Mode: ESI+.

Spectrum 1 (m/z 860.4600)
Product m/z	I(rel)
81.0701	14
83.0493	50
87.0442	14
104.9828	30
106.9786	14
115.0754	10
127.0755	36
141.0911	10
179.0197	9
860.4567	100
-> Fragments with one fitting formula: 141.0911 C8H13O2+, 127.0755 C7H11O2+, 115.0754 C6H11O2+, 87.0442 C4H7O2+, 83.0493 C5H7O+, 81.0701 C6H9+. RT = 9.5 min

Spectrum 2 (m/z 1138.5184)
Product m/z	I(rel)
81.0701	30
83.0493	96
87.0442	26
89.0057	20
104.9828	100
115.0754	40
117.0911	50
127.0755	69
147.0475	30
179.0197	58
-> Fragments with one fitting formula: 127.0755 C7H11O2+, 117.0911 C6H13O2+, 115.0754 C6H11O2+, 87.0442 C4H7O2+, 83.0493 C5H7O+, 81.0701 C6H9+. RT = 9.5 min

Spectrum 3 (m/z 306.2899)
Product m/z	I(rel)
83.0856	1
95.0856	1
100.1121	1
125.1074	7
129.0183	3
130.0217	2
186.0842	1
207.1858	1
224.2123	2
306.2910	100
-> Fragments with one fitting formula: 125.1074 C7H13N2+, 100.1121 C6H14N+, 95.0856 C7H11+, 83.0856 C6H11+. RT = 9.6 min

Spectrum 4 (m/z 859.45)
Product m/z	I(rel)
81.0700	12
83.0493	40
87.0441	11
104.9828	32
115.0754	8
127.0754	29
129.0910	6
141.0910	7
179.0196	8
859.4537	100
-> Fragments with one fitting formula: 141.0910 C8H13O2+, 129.0910 C7H13O2+, 127.0754 C7H11O2+, 115.0754 C6H11O2+, 87.0441 C4H7O2+, 83.0493 C5H7O+, 81.0700 C6H9+. RT = 9.6 min

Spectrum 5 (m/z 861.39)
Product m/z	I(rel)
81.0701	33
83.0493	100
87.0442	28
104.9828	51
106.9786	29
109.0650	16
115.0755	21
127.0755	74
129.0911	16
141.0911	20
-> Fragments with one fitting formula: 141.0911 C8H13O2+, 129.0911 C7H13O2+, 127.0755 C7H11O2+, 115.0755 C6H11O2+, 109.0650 C7H9O+, 87.0442 C4H7O2+, 83.0493 C5H7O+, 81.0701 C6H9+. RT = 9.6 min

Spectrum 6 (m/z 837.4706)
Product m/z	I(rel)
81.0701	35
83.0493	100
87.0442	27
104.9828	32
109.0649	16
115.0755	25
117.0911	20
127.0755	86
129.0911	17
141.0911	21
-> Fragments with one fitting formula: 141.0911 C8H13O2+, 129.0911 C7H13O2+, 127.0755 C7H11O2+, 117.0911 C6H13O2+, 115.0755 C6H11O2+, 109.0649 C7H9O+, 87.0442 C4H7O2+, 83.0493 C5H7O+, 81.0701 C6H9+. RT = 9.6 min

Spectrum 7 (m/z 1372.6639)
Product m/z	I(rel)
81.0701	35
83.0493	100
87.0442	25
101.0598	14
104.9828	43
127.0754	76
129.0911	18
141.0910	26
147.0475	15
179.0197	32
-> Fragments with one fitting formula: 141.0910 C8H13O2+, 129.0911 C7H13O2+, 127.0754 C7H11O2+, 101.0598 C5H9O2+, 87.0442 C4H7O2+, 83.0493 C5H7O+, 81.0701 C6H9+. RT = 9.6 min

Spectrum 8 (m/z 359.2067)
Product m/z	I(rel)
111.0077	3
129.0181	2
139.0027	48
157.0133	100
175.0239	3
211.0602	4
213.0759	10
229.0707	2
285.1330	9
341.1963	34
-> Fragments with one fitting formula: 157.0133 C6H5O5+. RT = 9.6 min

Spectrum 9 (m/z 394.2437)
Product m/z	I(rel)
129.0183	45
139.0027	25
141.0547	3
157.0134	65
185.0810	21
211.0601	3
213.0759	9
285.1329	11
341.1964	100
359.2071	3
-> Fragments with one fitting formula: 157.0134 C6H5O5+, 129.0183 C5H5O4+. RT = 9.6 min

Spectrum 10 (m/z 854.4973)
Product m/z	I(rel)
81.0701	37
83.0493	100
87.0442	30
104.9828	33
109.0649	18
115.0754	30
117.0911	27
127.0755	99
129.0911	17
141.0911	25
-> Fragments with one fitting formula: 141.0911 C8H13O2+, 129.0911 C7H13O2+, 127.0755 C7H11O2+, 117.0911 C6H13O2+, 115.0754 C6H11O2+, 109.0649 C7H9O+, 87.0442 C4H7O2+, 83.0493 C5H7O+, 81.0701 C6H9+. RT = 9.6 min

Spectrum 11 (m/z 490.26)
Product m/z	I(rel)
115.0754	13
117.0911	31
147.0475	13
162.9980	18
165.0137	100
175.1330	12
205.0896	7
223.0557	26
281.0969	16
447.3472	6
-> Fragments with one fitting formula: 117.0911 C6H13O2+, 115.0754 C6H11O2+. RT = 9.6 min

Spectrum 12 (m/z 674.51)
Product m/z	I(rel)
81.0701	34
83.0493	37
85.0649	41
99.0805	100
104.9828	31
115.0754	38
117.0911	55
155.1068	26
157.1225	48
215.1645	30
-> Fragments with one fitting formula: 157.1225 C9H17O2+, 155.1068 C9H15O2+, 117.0911 C6H13O2+, 115.0754 C6H11O2+, 99.0805 C6H11O+, 85.0649 C5H9O+, 83.0493 C5H7O+, 81.0701 C6H9+. RT = 9.7 min

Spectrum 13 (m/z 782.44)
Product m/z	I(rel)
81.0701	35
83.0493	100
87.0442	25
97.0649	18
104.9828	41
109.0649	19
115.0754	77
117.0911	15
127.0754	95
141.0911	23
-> Fragments with one fitting formula: 141.0911 C8H13O2+, 127.0754 C7H11O2+, 117.0911 C6H13O2+, 115.0754 C6H11O2+, 109.0649 C7H9O+, 97.0649 C6H9O+, 87.0442 C4H7O2+, 83.0493 C5H7O+, 81.0701 C6H9+. RT = 9.7 min

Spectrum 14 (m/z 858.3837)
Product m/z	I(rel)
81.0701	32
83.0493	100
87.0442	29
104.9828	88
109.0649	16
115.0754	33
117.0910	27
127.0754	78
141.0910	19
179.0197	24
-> Fragments with one fitting formula: 141.0910 C8H13O2+, 127.0754 C7H11O2+, 117.0910 C6H13O2+, 115.0754 C6H11O2+, 109.0649 C7H9O+, 87.0442 C4H7O2+, 83.0493 C5H7O+, 81.0701 C6H9+. RT = 9.7 min

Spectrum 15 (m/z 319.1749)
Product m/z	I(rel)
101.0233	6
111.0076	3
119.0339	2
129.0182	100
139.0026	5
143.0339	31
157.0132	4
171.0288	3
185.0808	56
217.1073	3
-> Fragments with one fitting formula: 143.0339 C6H7O4+, 129.0182 C5H5O4+, 101.0233 C4H5O3+. RT = 9.8 min

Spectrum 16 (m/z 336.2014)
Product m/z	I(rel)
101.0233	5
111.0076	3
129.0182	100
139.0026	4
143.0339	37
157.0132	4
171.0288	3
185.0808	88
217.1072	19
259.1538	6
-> Fragments with one fitting formula: 129.0182 C5H5O4+. RT = 9.8 min

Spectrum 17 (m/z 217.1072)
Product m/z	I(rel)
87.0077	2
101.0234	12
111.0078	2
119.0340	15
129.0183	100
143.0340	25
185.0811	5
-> Fragments with one fitting formula: 143.0340 C6H7O4+, 129.0183 C5H5O4+, 119.0340 C4H7O4+, 101.0234 C4H5O3+. RT = 9.8 min

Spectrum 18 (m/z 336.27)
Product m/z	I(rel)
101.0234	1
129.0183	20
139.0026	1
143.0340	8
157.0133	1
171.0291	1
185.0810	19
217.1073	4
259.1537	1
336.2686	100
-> Fragments with one fitting formula: 129.0183 C5H5O4+. RT = 9.8 min

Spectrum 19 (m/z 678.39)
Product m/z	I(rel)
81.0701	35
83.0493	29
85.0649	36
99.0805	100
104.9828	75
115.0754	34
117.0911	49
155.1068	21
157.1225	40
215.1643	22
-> Fragments with one fitting formula: 157.1225 C9H17O2+, 155.1068 C9H15O2+, 117.0911 C6H13O2+, 115.0754 C6H11O2+, 99.0805 C6H11O+, 85.0649 C5H9O+, 83.0493 C5H7O+, 81.0701 C6H9+. RT = 9.8 min

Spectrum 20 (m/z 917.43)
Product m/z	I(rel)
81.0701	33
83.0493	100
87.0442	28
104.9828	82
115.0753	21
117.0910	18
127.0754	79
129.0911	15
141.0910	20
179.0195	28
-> Fragments with one fitting formula: 141.0910 C8H13O2+, 129.0911 C7H13O2+, 127.0754 C7H11O2+, 117.0910 C6H13O2+, 115.0753 C6H11O2+, 87.0442 C4H7O2+, 83.0493 C5H7O+, 81.0701 C6H9+. RT = 9.8 min

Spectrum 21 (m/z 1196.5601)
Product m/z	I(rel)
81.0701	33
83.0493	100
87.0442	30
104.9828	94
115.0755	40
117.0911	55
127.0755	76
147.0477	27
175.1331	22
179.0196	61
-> Fragments with one fitting formula: 127.0755 C7H11O2+, 117.0911 C6H13O2+, 115.0755 C6H11O2+, 87.0442 C4H7O2+, 83.0493 C5H7O+, 81.0701 C6H9+. RT = 9.8 min

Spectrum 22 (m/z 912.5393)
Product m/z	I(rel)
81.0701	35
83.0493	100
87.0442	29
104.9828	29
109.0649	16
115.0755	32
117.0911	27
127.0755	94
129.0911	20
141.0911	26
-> Fragments with one fitting formula: 141.0911 C8H13O2+, 129.0911 C7H13O2+, 127.0755 C7H11O2+, 117.0911 C6H13O2+, 115.0755 C6H11O2+, 109.0649 C7H9O+, 87.0442 C4H7O2+, 83.0493 C5H7O+, 81.0701 C6H9+. RT = 9.9 min

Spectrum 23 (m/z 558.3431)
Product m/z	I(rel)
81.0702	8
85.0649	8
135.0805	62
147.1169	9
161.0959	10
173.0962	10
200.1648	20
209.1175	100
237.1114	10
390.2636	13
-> Fragments with one fitting formula: 147.1169 C11H15+, 135.0805 C9H11O+, 85.0649 C5H9O+, 81.0702 C6H9+. RT = 9.9 min

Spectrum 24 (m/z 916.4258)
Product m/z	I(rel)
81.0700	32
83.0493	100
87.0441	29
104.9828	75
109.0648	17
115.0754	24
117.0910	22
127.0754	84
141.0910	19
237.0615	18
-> Fragments with one fitting formula: 141.0910 C8H13O2+, 127.0754 C7H11O2+, 117.0910 C6H13O2+, 115.0754 C6H11O2+, 109.0648 C7H9O+, 87.0441 C4H7O2+, 83.0493 C5H7O+, 81.0700 C6H9+. RT = 9.9 min

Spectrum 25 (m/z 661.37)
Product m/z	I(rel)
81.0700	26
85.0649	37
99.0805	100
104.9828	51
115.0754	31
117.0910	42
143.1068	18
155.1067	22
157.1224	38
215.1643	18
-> Fragments with one fitting formula: 157.1224 C9H17O2+, 155.1067 C9H15O2+, 143.1068 C8H15O2+, 117.0910 C6H13O2+, 115.0754 C6H11O2+, 99.0805 C6H11O+, 85.0649 C5H9O+, 81.0700 C6H9+. RT = 9.9 min

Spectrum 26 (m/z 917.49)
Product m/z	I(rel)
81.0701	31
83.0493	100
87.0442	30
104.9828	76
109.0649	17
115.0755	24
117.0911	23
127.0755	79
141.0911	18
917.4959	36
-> Fragments with one fitting formula: 141.0911 C8H13O2+, 127.0755 C7H11O2+, 117.0911 C6H13O2+, 115.0755 C6H11O2+, 109.0649 C7H9O+, 87.0442 C4H7O2+, 83.0493 C5H7O+, 81.0701 C6H9+. RT = 9.9 min

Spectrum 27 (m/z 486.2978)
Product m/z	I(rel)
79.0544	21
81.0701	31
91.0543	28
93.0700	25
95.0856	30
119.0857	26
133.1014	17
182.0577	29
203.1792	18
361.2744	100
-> Fragments with one fitting formula: 133.1014 C10H13+, 119.0857 C9H11+, 95.0856 C7H11+, 93.0700 C7H9+, 91.0543 C7H7+, 81.0701 C6H9+, 79.0544 C6H7+. Commonly read as 91.0543 (benzyl or tropylium), though other structures fit. RT = 9.9 min

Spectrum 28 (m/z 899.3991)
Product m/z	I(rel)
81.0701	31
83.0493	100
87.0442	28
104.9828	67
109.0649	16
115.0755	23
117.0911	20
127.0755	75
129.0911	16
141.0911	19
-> Fragments with one fitting formula: 141.0911 C8H13O2+, 129.0911 C7H13O2+, 127.0755 C7H11O2+, 117.0911 C6H13O2+, 115.0755 C6H11O2+, 109.0649 C7H9O+, 87.0442 C4H7O2+, 83.0493 C5H7O+, 81.0701 C6H9+. RT = 9.9 min

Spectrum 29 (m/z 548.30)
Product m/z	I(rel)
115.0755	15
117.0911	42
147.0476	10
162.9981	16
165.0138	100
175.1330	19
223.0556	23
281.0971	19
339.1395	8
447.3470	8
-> Fragments with one fitting formula: 117.0911 C6H13O2+, 115.0755 C6H11O2+. RT = 9.9 min

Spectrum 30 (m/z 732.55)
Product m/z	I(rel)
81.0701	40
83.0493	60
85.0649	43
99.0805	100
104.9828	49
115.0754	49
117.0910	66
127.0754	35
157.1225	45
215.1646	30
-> Fragments with one fitting formula: 157.1225 C9H17O2+, 127.0754 C7H11O2+, 117.0910 C6H13O2+, 115.0754 C6H11O2+, 99.0805 C6H11O+, 85.0649 C5H9O+, 83.0493 C5H7O+, 81.0701 C6H9+. RT = 9.9 min

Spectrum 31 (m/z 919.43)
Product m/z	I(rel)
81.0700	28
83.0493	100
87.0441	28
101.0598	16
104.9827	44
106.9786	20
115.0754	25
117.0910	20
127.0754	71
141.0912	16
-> Fragments with one fitting formula: 141.0912 C8H13O2+, 127.0754 C7H11O2+, 117.0910 C6H13O2+, 115.0754 C6H11O2+, 101.0598 C5H9O2+, 87.0441 C4H7O2+, 83.0493 C5H7O+, 81.0700 C6H9+. RT = 10.0 min

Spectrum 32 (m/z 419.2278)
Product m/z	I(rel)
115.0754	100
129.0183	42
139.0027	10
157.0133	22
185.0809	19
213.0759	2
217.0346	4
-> Fragments with one fitting formula: 157.0133 C6H5O5+, 129.0183 C5H5O4+, 115.0754 C6H11O2+. RT = 10.0 min

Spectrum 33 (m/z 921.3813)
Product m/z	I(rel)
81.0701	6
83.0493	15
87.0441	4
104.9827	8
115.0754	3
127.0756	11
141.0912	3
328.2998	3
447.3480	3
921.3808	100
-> Fragments with one fitting formula: 141.0912 C8H13O2+, 127.0756 C7H11O2+, 115.0754 C6H11O2+, 87.0441 C4H7O2+, 83.0493 C5H7O+, 81.0701 C6H9+. RT = 10.0 min

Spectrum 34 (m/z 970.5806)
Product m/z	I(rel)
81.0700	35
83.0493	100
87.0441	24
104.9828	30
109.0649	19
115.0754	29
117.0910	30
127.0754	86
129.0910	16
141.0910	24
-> Fragments with one fitting formula: 141.0910 C8H13O2+, 129.0910 C7H13O2+, 127.0754 C7H11O2+, 117.0910 C6H13O2+, 115.0754 C6H11O2+, 109.0649 C7H9O+, 87.0441 C4H7O2+, 83.0493 C5H7O+, 81.0700 C6H9+. RT = 10.0 min

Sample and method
Source given for the study: environmental samples
Mass spectrometer: Q Exactive
Preparation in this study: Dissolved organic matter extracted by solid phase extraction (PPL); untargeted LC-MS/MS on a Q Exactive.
Run details: material: coral reef dissolved organic matter (PPL extract); extract: solid phase extraction PPL; setting: coral reef incubation experiment
Study: Coral reef DOM - REACTOME Hawaii 2017
Accession: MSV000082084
